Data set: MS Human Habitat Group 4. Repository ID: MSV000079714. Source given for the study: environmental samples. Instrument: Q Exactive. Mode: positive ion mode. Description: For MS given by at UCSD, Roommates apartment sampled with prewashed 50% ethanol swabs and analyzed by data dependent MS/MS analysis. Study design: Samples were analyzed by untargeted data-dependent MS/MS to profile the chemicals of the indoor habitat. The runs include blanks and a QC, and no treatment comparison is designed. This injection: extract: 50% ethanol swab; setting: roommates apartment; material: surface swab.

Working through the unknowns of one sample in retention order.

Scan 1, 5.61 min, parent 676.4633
	85.102		6 C6H13+
	87.045		100 C4H7O2+
	88.048		5
	89.060		15 C4H9O2+
	117.091		2
	121.065		5 C8H9O+
	131.070		6 C6H11O3+
	133.086		10
	147.080		3
	165.091		3
	175.097		3
	177.112		3
	219.122		3
	247.205		5 C17H27O+
	291.232		7 C19H31O2+
	676.464		10 precursor
ID: Tentatively CCCCCCCCCc1ccc(OCCOCCOCCOCCOCCOCCOCCOCCOCCOC(C)=O)cc1 (C35H62O11, [M+NH4]+). Likely class: Phenol ethers.
Candidates for C35H62O11 [M+NH4]+, with the chance of each: CCCCCCCCCc1ccc(OCCOCCOCCOCCOCCOCCOCCOCCOCCOC(C)=O)cc1, p=63% | not listed, p=37%

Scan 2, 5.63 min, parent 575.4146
	81.069		2 C6H9+
	83.085		2 C6H11+
	85.100		2 C6H13+
	87.043		3 C4H7O2+
	89.059		3 C4H9O2+
	95.085		3 C7H11+
	97.100		1
	101.059		4
	109.101		2 C8H13+
	111.044		6 C6H7O2+
	115.039		2 C5H7O3+
	117.091		1 C6H13O2+
	129.055		4 C6H9O3+
	131.070		2 C6H11O3+
	133.086		2
	185.081		7 C9H13O4+
	189.075		1 C8H13O5+
	203.091		5 C9H15O5+
	285.242		3 C17H33O3+
	299.257		5 C18H35O3+
	317.122		2
	331.138		2
	413.289		13 C21H42NaO6+
	414.292		3
	427.305		9 C22H44NaO6+
	428.309		2
	441.320		1 C23H46NaO6+
	575.414		100 precursor
ID: Best ion formula, uncertain: C29H60NaO9+. This ion alone may not settle the call.

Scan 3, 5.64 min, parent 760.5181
	83.086		4
	85.102		14 C6H13+
	87.045		14 C4H7O2+
	89.060		37 C4H9O2+
	97.102		6 C7H13+
	99.044		4
	117.091		5 C6H13O2+
	121.065		6 C8H9O+
	125.096		7 C8H13O+
	131.070		3
	133.086		21
	135.080		4 C9H11O+
	147.080		5 C10H11O+
	165.091		4 C10H13O2+
	177.112		7 C8H17O4+
	197.117		6 C11H17O3+
	199.133		3
	201.112		4
	215.128		100 C11H19O4+
	216.131		13
	247.205		8 C17H27O+
	259.153		7 C13H23O5+
	291.231		9 C19H31O2+
	303.180		4
	417.299		3
	447.346		4
	725.482		3
	760.521		6 precursor
ID: Ion C40H74NO12+, likely [M+NH4]+ of C40H70O12; structure open.
Candidates for C40H70O12 [M+NH4]+, with the chance of each: CCCCCCCCCc1ccc(OCCOCCOCCOCCOCCOCCOCCOCCOC(=O)CCCCCCCC(=O)O)cc1 (in silico), p=10% | not listed, p=90%

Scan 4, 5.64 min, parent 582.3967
	81.070		11 C6H9+
	85.102		24 C6H13+
	87.045		62 C4H7O2+
	89.060		92
	95.086		14 C7H11+
	97.102		14 C7H13+
	103.039		25 C4H7O3+
	109.101		11 C8H13+
	117.091		11 C6H13O2+
	131.070		11 C6H11O3+
	133.086		57
	143.070		20 C7H11O3+
	177.112		18
	215.127		100 C11H19O4+
	216.131		20
	255.231		38 C16H31O2+
	256.235		12
	355.299		11 C25H39O+
	365.284		12
	373.310		15 C25H41O2+
	383.294		43
	384.297		16
	401.304		87 C26H41O3+
	402.308		30
	415.320		20 C27H43O3+
	419.315		45 C26H43O4+
	420.318		16
	549.378		12
ID: Ion C32H56NO8+, likely [M+NH4]+ of C32H52O8; structure open.

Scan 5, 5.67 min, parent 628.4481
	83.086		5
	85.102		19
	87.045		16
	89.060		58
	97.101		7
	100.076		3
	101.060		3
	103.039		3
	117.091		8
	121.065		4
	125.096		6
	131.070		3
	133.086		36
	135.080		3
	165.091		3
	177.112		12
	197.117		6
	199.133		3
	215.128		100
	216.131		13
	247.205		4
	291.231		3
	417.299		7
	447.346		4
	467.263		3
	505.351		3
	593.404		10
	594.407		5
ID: Fragments with one fitting formula: 125.096 C8H13O+, 117.091 C6H13O2+, 97.101 C7H13+, 89.060 C4H9O2+, 87.045 C4H7O2+, 85.102 C6H13+. Commonly read as 89.060 (polyethylene glycol unit), though other structures fit.

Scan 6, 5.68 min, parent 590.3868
	81.070		14 C6H9+
	83.050		10 C5H7O+
	83.086		15 C6H11+
	85.102		15 C6H13+
	87.045		32 C4H7O2+
	89.060		34 C4H9O2+
	95.086		21 C7H11+
	97.102		16 C7H13+
	101.060		35 C5H9O2+
	109.101		18 C8H13+
	111.044		50 C6H7O2+
	125.096		12 C8H13O+
	129.055		31 C6H9O3+
	133.086		19
	147.065		12 C6H11O4+
	185.081		77 C9H13O4+
	186.084		9
	189.112		11 C9H17O4+
	203.091		31 C9H15O5+
	227.127		17 C12H19O4+
	299.258		34 C18H35O3+
	313.273		14 C19H37O3+
	331.138		16 C15H23O8+
	399.233		11
	427.305		100 C24H43O6+
	428.308		32
	441.320		37 C25H45O6+
	442.324		12
ID: Best ion formula, uncertain: C30H56NO10+.

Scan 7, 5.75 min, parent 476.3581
	81.070		13 C6H9+
	83.050		9 C5H7O+
	83.086		11 C6H11+
	85.102		15 C6H13+
	87.044		5 C4H7O2+
	89.060		19
	95.086		21 C7H11+
	97.102		8 C7H13+
	101.060		27 C5H9O2+
	109.101		12 C8H13+
	111.044		44 C6H7O2+
	123.117		7 C9H15+
	129.055		27 C6H9O3+
	133.086		11
	147.065		13 C6H11O4+
	173.081		6 C8H13O4+
	185.081		42 C9H13O4+
	186.084		5
	203.091		35 C9H15O5+
	204.094		5
	215.127		6 C11H19O4+
	239.236		10 C16H31O+
	283.263		13 C18H35O2+
	313.273		91 C19H37O3+
	314.277		22
	441.320		100 C25H45O6+ loss of H2O + NH3
	442.324		36
	447.346		5
ID: Best ion formula, uncertain: C25H50NO7+.

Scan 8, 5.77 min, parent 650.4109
	83.086		4 C6H11+
	85.077		5
	85.102		18 C6H13+
	87.045		14 C4H7O2+
	89.060		100 C4H9O2+
	90.064		4
	97.102		5 C7H13+
	101.060		5 C5H9O2+
	111.117		3
	117.091		11 C6H13O2+
	131.070		3
	133.086		61
	134.089		4
	149.060		7 C9H9O2+
	177.112		20 C8H17O4+
	215.127		8 C11H19O4+
	221.138		4 C10H21O5+
	229.143		4
	271.263		9 C17H35O2+
	283.174		3
	283.263		5 C18H35O2+
	315.289		5 C19H39O3+
	371.227		7 C16H35O9+
	447.346		4
	553.430		33 C29H61O9+ loss of H3NO3S
	554.433		12
	570.457		17
	571.461		7
ID: Tentatively CCCCCCCCCCCCCOCCOCCOCCOCCOCCOCCOCCOCCOS(=O)(=O)O or a related isomer (C29H60O12S, [M+NH4]+).
Candidates for C29H60O12S [M+NH4]+, with the chance of each: CCCCCCCCCCCCCOCCOCCOCCOCCOCCOCCOCCOCCOS(=O)(=O)O, p=40% | not listed, p=60%
